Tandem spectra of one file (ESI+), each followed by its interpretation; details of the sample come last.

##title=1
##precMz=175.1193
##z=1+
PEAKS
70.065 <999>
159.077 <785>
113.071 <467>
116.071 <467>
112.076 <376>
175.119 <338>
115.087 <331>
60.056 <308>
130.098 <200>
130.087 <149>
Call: [M+H]+ of C6H14N4O2, probably Arginine, NC(N)=NCCCC(N)C(=O)O. Class: Carboxylic acids and derivatives. Retention 15 s.
Fragment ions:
m/z 70.065 C4H8N+
m/z 113.071 C5H9N2O+
m/z 115.087 C5H11N2O+
m/z 116.071 C5H10NO2+ (piece *CCCC(N)C(=O)O)
m/z 130.098 C5H12N3O+
m/z 175.119 C6H15N4O2+ (precursor)
Possible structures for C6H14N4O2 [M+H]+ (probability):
Arginine, NC(N)=NCCCC(N)C(=O)O (0.89)
something else (0.11)

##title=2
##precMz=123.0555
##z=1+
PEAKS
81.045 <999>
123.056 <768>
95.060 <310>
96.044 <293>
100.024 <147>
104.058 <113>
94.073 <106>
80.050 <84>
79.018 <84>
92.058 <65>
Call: C6H7N2O+; most likely C6H6N2O as [M+H]+. No structure assigned. Retention 16 s.
Fragment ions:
m/z 79.018 C5H3O+
m/z 80.050 C5H6N+
m/z 81.045 C4H5N2+
m/z 95.060 C5H7N2+
m/z 96.044 C5H6NO+
m/z 123.056 C6H7N2O+ (precursor)
Possible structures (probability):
2-Acetylpyrazine, CC(=O)c1cnccn1 as [M+H]+ (0.40)
imidazole propionate, O=C(O)CCc1c[nH]cn1 as [M+H-H2O]+ (0.07)
something else (0.53)

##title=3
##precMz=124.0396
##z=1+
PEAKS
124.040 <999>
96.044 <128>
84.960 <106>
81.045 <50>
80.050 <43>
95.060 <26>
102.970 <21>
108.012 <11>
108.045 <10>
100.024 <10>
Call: Tentatively nicotinic acid, O=C(O)c1cccnc1 (C6H5NO2, [M+H]+). Retention 18 s.

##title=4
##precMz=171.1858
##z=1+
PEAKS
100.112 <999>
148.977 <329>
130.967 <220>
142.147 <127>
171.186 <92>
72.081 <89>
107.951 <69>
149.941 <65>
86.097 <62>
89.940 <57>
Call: C10H23N2+; most likely C10H22N2 as [M+H]+. No structure assigned. Retention 4 s.
Fragment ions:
m/z 72.081 C4H10N+
m/z 86.097 C5H12N+
m/z 100.112 C6H14N+
m/z 171.186 C10H23N2+ (precursor)
Possible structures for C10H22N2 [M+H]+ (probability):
N,N,N',N'-tetraethylethene-1,2-diamine, CCN(C=CN(CC)CC)CC (0.17)
something else (0.83)

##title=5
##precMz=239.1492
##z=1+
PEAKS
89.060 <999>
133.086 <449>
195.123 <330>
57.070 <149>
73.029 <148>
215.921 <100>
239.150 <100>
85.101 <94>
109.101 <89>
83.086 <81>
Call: Tentatively pentaethylene glycol, OCCOCCOCCOCCOCCO (C10H22O6, [M+H]+). Class: Organooxygen compounds. Retention 2 s.
Fragment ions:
m/z 57.070 C4H9+
m/z 73.029 C3H5O2+
m/z 83.086 C6H11+
m/z 85.101 C6H13+
m/z 89.060 C4H9O2+
m/z 109.101 C8H13+
m/z 133.086 C6H13O3+
m/z 195.123 C8H19O5+
m/z 239.150 C10H23O6+ (precursor)
Possible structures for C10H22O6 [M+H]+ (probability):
pentaethylene glycol, OCCOCCOCCOCCOCCO (0.70)
something else (0.30)

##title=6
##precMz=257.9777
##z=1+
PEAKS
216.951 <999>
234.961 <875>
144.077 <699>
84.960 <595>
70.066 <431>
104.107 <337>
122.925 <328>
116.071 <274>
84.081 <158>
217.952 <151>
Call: Reads as inorganic or metal-containing ion. Retention 13 s.

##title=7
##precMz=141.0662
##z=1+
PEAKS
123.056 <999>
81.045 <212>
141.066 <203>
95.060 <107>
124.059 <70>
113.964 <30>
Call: Tentatively imidazole propionate, O=C(O)CCc1c[nH]cn1 (C6H8N2O2, [M+H]+). Class: Azoles. Retention 16 s.
Fragment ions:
m/z 81.045 C4H5N2+
m/z 95.060 C5H7N2+
m/z 123.056 C6H7N2O+
m/z 141.066 C6H9N2O2+ (precursor)
Possible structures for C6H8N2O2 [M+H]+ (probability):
imidazole propionate, O=C(O)CCc1c[nH]cn1 (0.53)
2-(1,2-dihydropyrazin-2-yl)acetic acid, O=C(O)CC1C=NC=CN1 (0.05)
something else (0.42)

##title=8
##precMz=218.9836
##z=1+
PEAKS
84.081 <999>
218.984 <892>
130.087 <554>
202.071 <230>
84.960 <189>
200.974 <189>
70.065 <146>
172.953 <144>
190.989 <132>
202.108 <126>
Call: Ion formula probably C7H4N2NaO3S+. This spectrum alone may not be enough to confirm it. Much of the strong signal is not assigned to this ion. Retention 13 s.

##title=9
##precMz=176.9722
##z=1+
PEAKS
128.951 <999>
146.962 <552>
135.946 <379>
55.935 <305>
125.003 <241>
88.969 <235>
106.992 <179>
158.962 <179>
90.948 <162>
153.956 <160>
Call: Reads as inorganic or metal-containing ion. Retention 6 s.

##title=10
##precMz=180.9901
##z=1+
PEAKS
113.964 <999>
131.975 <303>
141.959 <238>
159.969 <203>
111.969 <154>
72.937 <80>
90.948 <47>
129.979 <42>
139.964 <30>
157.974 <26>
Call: Reads as inorganic or metal-containing ion. Retention 10 s.

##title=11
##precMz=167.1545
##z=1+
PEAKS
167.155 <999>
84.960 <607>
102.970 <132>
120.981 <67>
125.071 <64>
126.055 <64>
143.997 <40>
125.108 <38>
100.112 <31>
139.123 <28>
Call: Ion formula probably C10H19N2+. This spectrum alone may not be enough to confirm it. Retention 4 s.

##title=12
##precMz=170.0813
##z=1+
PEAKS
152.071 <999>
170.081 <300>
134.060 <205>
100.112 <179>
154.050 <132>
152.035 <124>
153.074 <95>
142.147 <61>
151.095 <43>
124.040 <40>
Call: Tentatively pyridoxine, Cc1ncc(CO)c(CO)c1O (C8H11NO3, [M+H]+). Retention 19 s.
Fragment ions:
m/z 134.060 C8H8NO+
m/z 152.071 C8H10NO2+
m/z 154.050 C7H8NO3+
m/z 170.081 C8H12NO3+ (precursor)
Possible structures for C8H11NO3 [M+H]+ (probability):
pyridoxine, Cc1ncc(CO)c(CO)c1O (0.67)
something else (0.33)

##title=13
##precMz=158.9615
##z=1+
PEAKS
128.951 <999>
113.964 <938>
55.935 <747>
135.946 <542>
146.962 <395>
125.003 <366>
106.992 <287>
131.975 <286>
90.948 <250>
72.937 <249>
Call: Reads as inorganic or metal-containing ion. Retention 3 s.

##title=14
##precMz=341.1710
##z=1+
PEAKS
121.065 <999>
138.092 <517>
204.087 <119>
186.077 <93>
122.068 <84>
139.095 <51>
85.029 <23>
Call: Ion formula probably C16H25N2O6+. Another ion of the same compound would help confirm this. Retention 20 s.
Fragment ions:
m/z 121.065 C8H9O+
m/z 138.092 C8H12NO+
m/z 186.077 C8H12NO4+
m/z 204.087 C8H14NO5+

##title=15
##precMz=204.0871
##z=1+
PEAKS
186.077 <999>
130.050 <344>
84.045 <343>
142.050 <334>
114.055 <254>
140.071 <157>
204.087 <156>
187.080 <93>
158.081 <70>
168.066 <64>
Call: C8H14NO5+; most likely C8H13NO5 as [M+H]+. No structure assigned. Class: Carboxylic acids and derivatives. Retention 16 s.
Fragment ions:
m/z 84.045 C4H6NO+
m/z 114.055 C5H8NO2+
m/z 130.050 C5H8NO3+
m/z 140.071 C7H10NO2+
m/z 142.050 C6H8NO3+
m/z 158.081 C7H12NO3+
m/z 168.066 C8H10NO3+
m/z 186.077 C8H12NO4+
m/z 204.087 C8H14NO5+ (precursor)

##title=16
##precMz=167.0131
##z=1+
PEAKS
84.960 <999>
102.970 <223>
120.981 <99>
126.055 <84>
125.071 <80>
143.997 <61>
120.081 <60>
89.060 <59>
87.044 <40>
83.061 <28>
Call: Reads as calcium adduct ion (CaC5H7N2O2+). Retention 11 s.

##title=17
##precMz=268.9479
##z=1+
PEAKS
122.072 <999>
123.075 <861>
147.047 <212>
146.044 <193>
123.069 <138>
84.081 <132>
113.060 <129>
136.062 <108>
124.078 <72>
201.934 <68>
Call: Reads as inorganic or metal-containing ion. This scan alone may not settle the call. Retention 14 s.

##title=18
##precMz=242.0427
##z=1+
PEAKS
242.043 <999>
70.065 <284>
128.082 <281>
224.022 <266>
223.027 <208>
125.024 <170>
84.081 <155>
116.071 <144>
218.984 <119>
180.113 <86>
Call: Ion formula probably C8H13KNO5+. Another ion of the same compound would help confirm this. Retention 18 s.

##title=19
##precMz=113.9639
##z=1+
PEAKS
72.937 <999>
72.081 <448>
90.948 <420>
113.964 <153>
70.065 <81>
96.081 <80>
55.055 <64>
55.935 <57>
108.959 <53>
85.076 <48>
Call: Reads as iron adduct ion (FeC2H4NO+). This scan alone may not settle the call. Retention 3 s.

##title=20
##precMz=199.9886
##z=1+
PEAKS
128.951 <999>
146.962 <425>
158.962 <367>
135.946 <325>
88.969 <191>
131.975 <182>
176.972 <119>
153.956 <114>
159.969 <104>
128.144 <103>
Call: Reads as inorganic or metal-containing ion. Retention 7 s.

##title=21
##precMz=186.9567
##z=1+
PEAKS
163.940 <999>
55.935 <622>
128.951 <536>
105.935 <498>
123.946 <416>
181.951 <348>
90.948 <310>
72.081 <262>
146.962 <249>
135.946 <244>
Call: Reads as inorganic or metal-containing ion. Retention 5 s.

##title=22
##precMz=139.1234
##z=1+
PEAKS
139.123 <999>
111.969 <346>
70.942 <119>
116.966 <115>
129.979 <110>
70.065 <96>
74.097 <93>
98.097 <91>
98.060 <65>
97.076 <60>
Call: Ion formula probably C8H15N2+. This spectrum alone may not be enough to confirm it. Retention 4 s.

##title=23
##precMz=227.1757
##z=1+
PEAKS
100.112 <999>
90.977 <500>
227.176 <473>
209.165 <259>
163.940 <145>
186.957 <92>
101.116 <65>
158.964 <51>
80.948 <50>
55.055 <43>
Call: Ion formula probably C12H23N2O2+. Retention 7 s.
Fragment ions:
m/z 55.055 C4H7+
m/z 100.112 C6H14N+
m/z 209.165 C12H21N2O+
m/z 227.176 C12H23N2O2+ (precursor)
Possible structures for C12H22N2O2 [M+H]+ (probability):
1,8-diazacyclotetradecane-2,7-dione, O=C1CCCCC(=O)NCCCCCCN1 (0.24)
something else (0.76)

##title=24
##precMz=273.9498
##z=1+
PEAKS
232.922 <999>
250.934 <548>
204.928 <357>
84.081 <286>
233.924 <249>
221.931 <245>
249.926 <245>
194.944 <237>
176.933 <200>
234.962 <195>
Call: Reads as inorganic or metal-containing ion. Retention 12 s.

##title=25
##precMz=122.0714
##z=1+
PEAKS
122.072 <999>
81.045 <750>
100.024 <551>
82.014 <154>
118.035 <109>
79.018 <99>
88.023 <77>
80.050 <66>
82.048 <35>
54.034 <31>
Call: Ion formula C6H8N3+; adduct and structure open. Retention 13 s.

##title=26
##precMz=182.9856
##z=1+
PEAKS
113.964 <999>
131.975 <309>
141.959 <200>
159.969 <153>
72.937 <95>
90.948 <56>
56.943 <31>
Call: Reads as inorganic or metal-containing ion. Retention 3 s.

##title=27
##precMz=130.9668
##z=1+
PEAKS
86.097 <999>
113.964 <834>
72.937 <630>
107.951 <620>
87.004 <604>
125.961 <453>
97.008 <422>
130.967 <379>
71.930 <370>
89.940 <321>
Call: Reads as iron adduct ion (FeC2H5NO2+). Retention 5 s.

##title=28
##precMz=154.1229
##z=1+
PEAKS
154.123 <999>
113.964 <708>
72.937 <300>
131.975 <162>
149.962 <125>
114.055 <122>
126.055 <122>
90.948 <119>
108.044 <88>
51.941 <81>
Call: Ion formula probably C9H16NO+. This scan alone may not settle the call. Much of the strong signal is not assigned to this ion. Retention 7 s.

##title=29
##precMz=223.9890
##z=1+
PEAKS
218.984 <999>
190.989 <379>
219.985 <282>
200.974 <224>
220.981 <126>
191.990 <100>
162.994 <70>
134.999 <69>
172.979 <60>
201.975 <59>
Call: Reads as metal adduct ion. Retention 12 s.

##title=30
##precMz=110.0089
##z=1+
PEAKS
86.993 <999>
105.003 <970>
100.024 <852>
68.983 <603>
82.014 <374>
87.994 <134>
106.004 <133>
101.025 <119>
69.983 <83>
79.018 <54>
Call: Reads as magnesium adduct ion (MgC3H4NO2+). Retention 13 s.

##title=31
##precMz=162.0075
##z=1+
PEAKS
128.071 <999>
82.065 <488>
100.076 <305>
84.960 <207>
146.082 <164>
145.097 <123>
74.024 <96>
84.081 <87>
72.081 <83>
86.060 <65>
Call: Reads as inorganic or metal-containing ion. This scan alone may not settle the call. Retention 12 s.

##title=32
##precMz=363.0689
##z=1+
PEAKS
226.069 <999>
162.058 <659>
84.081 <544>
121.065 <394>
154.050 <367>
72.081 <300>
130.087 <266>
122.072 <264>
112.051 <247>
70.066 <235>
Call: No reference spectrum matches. No formula scored well. By mass alone: 154.050 C7H8NO3+, 130.087 C6H12NO2+, 122.072 C6H8N3+, 121.065 C8H9O+, 112.051 C4H6N3O+, 84.081 C5H10N+, 72.081 C4H10N+, 70.066 C4H8N+. Possible markers: 84.081 (lysine or pipecolate immonium), 70.066 (proline immonium). Retention 19 s.

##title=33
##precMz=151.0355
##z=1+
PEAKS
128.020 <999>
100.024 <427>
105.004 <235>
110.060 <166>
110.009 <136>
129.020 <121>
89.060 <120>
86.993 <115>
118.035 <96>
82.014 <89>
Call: Reads as magnesium adduct ion (MgC5H7N2O2+). Retention 6 s.

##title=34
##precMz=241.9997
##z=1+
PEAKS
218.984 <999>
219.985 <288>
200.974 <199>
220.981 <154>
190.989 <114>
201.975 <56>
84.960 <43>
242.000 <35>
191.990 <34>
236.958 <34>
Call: Reads as inorganic or metal-containing ion. Retention 13 s.

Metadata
Organism or sample type: Homo sapiens
Instrument: Q Exactive
Study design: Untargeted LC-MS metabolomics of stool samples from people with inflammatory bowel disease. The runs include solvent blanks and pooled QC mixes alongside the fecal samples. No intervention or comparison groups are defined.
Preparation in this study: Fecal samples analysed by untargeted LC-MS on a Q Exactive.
Material: feces
Clinical group: inflammatory bowel disease
Study: IBD Stool Samples Metabolomics
Repository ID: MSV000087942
